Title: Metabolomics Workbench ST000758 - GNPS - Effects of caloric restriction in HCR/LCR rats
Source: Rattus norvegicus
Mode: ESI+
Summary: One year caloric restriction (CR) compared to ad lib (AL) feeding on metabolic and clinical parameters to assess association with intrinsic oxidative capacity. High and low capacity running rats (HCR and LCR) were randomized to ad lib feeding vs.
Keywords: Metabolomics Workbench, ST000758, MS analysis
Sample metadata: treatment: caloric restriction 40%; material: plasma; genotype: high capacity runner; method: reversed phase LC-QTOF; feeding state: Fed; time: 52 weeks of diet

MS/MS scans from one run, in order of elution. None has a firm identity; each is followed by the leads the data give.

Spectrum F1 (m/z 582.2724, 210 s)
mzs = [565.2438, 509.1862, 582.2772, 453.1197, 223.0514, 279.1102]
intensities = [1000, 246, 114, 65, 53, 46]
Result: Tentative composition C29H46NO7P2+.

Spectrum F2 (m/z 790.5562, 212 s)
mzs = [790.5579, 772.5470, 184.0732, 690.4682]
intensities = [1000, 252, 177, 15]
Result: Tentative composition C42H81NO10P+. Confidence 0.90.
Fragment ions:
- 790.5579 = C42H81NO10P+ precursor
- 772.5470 = C42H79NO9P+ (H2O lost)
- 690.4682 = C36H69NO9P+ (C6H12O lost)
- 184.0732 = C5H15NO4P+

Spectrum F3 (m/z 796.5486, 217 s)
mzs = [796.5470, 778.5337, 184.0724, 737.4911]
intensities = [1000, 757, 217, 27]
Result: Tentative composition C44H79NO9P+. Confidence 0.58.
Fragment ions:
- 796.5470 = C44H79NO9P+ precursor
- 778.5337 = C44H77NO8P+ (H2O lost)
- 184.0724 = C5H15NO4P+

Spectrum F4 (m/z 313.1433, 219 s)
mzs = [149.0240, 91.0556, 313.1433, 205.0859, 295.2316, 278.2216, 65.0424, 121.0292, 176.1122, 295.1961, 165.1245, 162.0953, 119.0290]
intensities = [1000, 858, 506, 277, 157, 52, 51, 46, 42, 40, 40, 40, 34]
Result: Likely Benzyl butyl phthalate, CCCCOC(=O)c1ccccc1C(=O)OCc1ccccc1 or a close isomer (C19H20O4, [M+H]+). Class: Benzene and substituted derivatives. Confidence 0.80.
Fragment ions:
- 313.1433 = C19H21O4+ precursor
- 205.0859 = C12H13O3+ (C7H8O lost)
- 149.0240 = C8H5O3+ (C11H16O lost)
- 121.0292 = C7H5O2+ (C12H16O2 lost)
- 91.0556 = C7H7+
Structure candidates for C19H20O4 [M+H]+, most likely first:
- 0.44 Benzyl butyl phthalate, CCCCOC(=O)c1ccccc1C(=O)OCc1ccccc1
- 0.56 none of these

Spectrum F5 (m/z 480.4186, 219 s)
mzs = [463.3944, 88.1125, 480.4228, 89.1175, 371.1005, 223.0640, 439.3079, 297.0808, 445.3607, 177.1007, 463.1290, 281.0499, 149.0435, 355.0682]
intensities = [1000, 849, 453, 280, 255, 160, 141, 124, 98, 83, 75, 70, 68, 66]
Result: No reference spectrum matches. Formula: undetermined. Mass differences fit NH3 to 463.3944. Fragments with one fitting formula: 88.1125 C5H14N+.

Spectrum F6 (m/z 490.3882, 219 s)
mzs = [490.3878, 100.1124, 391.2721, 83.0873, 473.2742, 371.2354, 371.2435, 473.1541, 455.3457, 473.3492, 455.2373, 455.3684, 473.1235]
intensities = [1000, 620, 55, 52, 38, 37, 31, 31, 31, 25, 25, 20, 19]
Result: C30H52NO4+; most likely C30H51NO4 as [M+H]+. No structure assigned. This scan alone may not settle the call. Confidence 0.89.
Fragment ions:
- 490.3878 = C30H52NO4+ precursor
- 100.1124 = C6H14N+

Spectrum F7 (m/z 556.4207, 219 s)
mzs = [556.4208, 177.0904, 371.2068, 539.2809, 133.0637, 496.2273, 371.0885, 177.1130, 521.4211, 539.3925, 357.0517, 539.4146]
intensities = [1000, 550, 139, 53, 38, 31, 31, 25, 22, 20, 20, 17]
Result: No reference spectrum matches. Tentative formulas, best first: C31H58NO7+, score 0.47.

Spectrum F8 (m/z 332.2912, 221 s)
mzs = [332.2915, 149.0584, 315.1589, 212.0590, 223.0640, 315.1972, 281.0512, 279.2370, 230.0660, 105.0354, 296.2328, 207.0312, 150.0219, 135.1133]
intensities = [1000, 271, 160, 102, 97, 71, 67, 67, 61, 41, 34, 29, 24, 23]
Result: Composition C20H39NNaO+; not identified further. This ion alone may not settle the call.

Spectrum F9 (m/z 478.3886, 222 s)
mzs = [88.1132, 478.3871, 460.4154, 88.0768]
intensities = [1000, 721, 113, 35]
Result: Tentative composition C29H52NO4+. Confidence 0.74.
Fragment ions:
- 478.3871 = C29H52NO4+ precursor
- 88.1132 = C5H14N+

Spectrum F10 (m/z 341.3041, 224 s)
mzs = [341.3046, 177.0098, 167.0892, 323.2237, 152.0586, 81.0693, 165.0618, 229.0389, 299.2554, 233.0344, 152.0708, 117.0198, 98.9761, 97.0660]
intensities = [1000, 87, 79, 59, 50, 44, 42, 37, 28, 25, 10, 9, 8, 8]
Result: Tentative composition C21H41O3+. This scan alone may not settle the call.

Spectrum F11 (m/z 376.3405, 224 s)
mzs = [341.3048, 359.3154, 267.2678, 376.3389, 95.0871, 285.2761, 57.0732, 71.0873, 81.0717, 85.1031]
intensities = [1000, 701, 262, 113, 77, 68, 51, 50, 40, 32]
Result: Tentatively the lipid MG 18:0 (C21H42O4, [M+NH4]+). This ion alone may not settle the call. Confidence 0.52.
Fragment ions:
- 376.3389 = C21H46NO4+ precursor
- 359.3154 = C21H43O4+ (NH3 lost)
- 341.3048 = C21H41O3+ (H2O + NH3 lost)
- 267.2678 = C18H35O+ (C3H11NO3 lost)

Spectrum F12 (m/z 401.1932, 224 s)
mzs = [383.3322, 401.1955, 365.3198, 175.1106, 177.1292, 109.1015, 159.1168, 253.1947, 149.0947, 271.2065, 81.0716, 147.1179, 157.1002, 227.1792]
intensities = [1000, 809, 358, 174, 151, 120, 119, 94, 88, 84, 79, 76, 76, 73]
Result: Tentative composition C21H30NaO6+. This scan alone may not settle the call.

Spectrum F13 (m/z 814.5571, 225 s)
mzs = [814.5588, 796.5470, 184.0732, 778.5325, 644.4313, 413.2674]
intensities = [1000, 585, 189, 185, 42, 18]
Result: Tentative composition C44H81NO10P+. Class: Glycerophospholipids. Confidence 0.83.
Fragment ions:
- 814.5588 = C44H81NO10P+ precursor
- 796.5470 = C44H79NO9P+ (H2O lost)
- 644.4313 = C34H63NO8P+ (C10H18O2 lost)
- 184.0732 = C5H15NO4P+

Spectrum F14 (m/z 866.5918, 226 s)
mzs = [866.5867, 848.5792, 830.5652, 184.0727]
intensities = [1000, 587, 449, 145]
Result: Tentatively the lipid PC 40:6;O2 (C48H84NO10P, [M+H]+). Confidence 0.59.
Fragment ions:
- 866.5867 = C48H85NO10P+ precursor
- 848.5792 = C48H83NO9P+ (H2O lost)
- 830.5652 = C48H81NO8P+ (2 H2O lost)
- 184.0727 = C5H15NO4P+

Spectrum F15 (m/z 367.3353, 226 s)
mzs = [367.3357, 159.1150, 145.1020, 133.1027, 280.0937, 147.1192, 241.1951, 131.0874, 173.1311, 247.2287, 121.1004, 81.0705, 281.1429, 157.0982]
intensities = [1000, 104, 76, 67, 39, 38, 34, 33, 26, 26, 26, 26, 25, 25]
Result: Tentative composition C27H43+.

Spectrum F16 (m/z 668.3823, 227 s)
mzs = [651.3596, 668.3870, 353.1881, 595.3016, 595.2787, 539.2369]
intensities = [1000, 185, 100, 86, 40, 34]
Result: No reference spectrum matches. Tentative formulas, best first: C31H58NO14+, score 0.62. The first would be C31H54O14 as [M+NH4]+. If C31H58NO14+: fragment formulas: 651.3596 C31H55O14+, 595.3016 C27H47O14+, 353.1881 C26H25O+. Mass differences fit NH3 to 651.3596.

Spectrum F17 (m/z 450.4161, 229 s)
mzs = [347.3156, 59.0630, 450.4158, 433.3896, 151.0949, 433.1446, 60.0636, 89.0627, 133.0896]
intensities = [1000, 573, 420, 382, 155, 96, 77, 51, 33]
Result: Tentative composition C25H56NO5+. Confidence 0.61.
Fragment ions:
- 450.4158 = C25H56NO5+ precursor
- 433.3896 = C25H53O5+ (NH3 lost)
- 347.3156 = C20H43O4+ (C5H13NO lost)

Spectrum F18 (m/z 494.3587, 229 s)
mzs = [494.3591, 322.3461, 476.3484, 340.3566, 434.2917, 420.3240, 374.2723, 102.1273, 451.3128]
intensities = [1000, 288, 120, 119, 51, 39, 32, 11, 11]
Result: Probably LPE O-20:1, C25H52NO6P, as [M+H]+. Confidence 0.89.
Fragment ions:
- 494.3591 = C25H53NO6P+ precursor
- 476.3484 = C25H51NO5P+ (H2O lost)
- 420.3240 = C22H47NO4P+ (C3H6O2 lost)
- 340.3566 = C22H46NO+ (C3H7O5P lost)
- 322.3461 = C22H44N+ (C3H9O6P lost)

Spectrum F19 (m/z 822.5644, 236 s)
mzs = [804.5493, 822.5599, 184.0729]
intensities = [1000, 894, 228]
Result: Probably PC 38:6;O, C46H80NO9P, as [M+H]+. Confidence 0.83.
Fragment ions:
- 822.5599 = C46H81NO9P+ precursor
- 804.5493 = C46H79NO8P+ (H2O lost)
- 184.0729 = C5H15NO4P+

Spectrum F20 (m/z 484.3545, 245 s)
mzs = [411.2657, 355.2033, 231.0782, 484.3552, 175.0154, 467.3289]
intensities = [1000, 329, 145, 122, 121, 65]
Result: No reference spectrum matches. Tentative formulas, best first: C26H50N3O3S+, score 0.31; C29H46N3O3+, score 0.11.

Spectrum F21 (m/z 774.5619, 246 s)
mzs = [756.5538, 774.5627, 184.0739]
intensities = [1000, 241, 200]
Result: Tentatively the lipid PC 34:2;O (C42H80NO9P, [M+H]+). This scan alone may not settle the call. Confidence 0.70.
Fragment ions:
- 774.5627 = C42H81NO9P+ precursor
- 756.5538 = C42H79NO8P+ (H2O lost)
- 184.0739 = C5H15NO4P+

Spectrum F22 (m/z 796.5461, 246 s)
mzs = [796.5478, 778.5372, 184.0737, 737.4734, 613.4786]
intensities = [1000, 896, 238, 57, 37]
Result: Tentative composition C44H79NO9P+. Confidence 0.58.
Fragment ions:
- 796.5478 = C44H79NO9P+ precursor
- 778.5372 = C44H77NO8P+ (H2O lost)
- 737.4734 = C41H70O9P+ (C3H9N lost)
- 184.0737 = C5H15NO4P+

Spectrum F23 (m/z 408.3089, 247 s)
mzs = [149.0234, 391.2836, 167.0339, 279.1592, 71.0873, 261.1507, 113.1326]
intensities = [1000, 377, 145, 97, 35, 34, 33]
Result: C24H42NO4+; most likely C24H38O4 as [M+NH4]+. No structure assigned. Class: Benzene and substituted derivatives. Confidence 0.87.
Fragment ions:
- 391.2836 = C24H39O4+ (NH3 lost)
- 279.1592 = C16H23O4+ (C8H19N lost)
- 167.0339 = C8H7O4+
- 149.0234 = C8H5O3+
Structure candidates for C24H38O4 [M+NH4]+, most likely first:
- 0.30 Bis(2-ethylhexyl) terephthalate, CCCCC(CC)COC(=O)c1ccc(C(=O)OCC(CC)CCCC)cc1
- 0.09 bis(2-ethylhexyl) benzene-1,3-dicarboxylate, CCCCC(CC)COC(=O)c1cccc(C(=O)OCC(CC)CCCC)c1
- 0.06 dioctyl benzene-1,4-dicarboxylate, CCCCCCCCOC(=O)c1ccc(C(=O)OCCCCCCCC)cc1
- 0.04 bis(6-methylheptyl) benzene-1,3-dicarboxylate, CC(C)CCCCCOC(=O)c1cccc(C(=O)OCCCCCC(C)C)c1
- 0.04 dioctyl benzene-1,3-dicarboxylate, CCCCCCCCOC(=O)c1cccc(C(=O)OCCCCCCCC)c1
- 0.47 none of these

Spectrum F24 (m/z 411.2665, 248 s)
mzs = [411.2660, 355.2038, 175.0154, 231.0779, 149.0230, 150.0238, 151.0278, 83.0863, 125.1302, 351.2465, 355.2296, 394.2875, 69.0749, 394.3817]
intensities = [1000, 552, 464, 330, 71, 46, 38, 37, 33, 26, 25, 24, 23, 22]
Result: Tentative composition C23H40O4P+. Confidence 0.57.
Fragment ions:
- 411.2660 = C23H40O4P+ precursor
- 355.2038 = C19H32O4P+ (C4H8 lost)
- 231.0779 = C10H16O4P+ (C13H24 lost)
- 175.0154 = C6H8O4P+
- 83.0863 = C6H11+
Structure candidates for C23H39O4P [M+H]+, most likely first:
- 0.15 CCCCOP(=O)(OCCCC)Oc1ccc(C2CCC(CCC)CC2)cc1 (in silico)
- 0.85 none of these

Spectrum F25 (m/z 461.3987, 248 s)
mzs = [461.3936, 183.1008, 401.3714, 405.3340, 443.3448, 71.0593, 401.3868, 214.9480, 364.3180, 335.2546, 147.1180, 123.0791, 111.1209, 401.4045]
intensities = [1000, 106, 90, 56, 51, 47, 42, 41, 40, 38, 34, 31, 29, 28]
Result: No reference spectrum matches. Formula: undetermined. Fragments with one fitting formula: 147.1180 C11H15+, 71.0593 C3H7N2+.

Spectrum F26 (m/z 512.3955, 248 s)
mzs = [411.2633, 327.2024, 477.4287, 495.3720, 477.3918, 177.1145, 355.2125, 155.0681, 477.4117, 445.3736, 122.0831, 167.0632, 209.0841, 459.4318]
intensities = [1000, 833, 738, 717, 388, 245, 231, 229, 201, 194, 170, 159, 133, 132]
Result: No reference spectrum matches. Formula: undetermined. Mass differences fit NH3 to 495.3720.

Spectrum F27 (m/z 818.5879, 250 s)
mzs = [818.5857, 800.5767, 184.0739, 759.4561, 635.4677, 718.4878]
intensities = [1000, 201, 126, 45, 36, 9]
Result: C44H85NO10P+; most likely C44H84NO10P as [M+H]+. No structure assigned. Class: Glycerophospholipids. This scan alone may not settle the call. Confidence 0.74.
Fragment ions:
- 818.5857 = C44H85NO10P+ precursor
- 800.5767 = C44H83NO9P+ (H2O lost)
- 635.4677 = C34H68O8P+ (C10H17NO2 lost)
- 184.0739 = C5H15NO4P+

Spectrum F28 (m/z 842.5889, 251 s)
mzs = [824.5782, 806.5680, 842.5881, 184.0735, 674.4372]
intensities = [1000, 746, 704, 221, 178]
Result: Probably PC 38:4;O2, C46H84NO10P, as [M+H]+. This ion alone may not settle the call. Confidence 0.75.
Fragment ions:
- 842.5881 = C46H85NO10P+ precursor
- 824.5782 = C46H83NO9P+ (H2O lost)
- 806.5680 = C46H81NO8P+ (2 H2O lost)
- 674.4372 = C35H65NO9P+ (C11H20O lost)
- 184.0735 = C5H15NO4P+

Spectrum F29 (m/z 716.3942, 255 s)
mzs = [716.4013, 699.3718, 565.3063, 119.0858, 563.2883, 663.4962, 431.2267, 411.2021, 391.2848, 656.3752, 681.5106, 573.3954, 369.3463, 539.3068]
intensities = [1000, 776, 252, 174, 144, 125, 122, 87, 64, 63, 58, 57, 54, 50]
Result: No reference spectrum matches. Formula: undetermined. Mass differences fit NH3 to 699.3718. Fragments with one fitting formula: 119.0858 C9H11+.
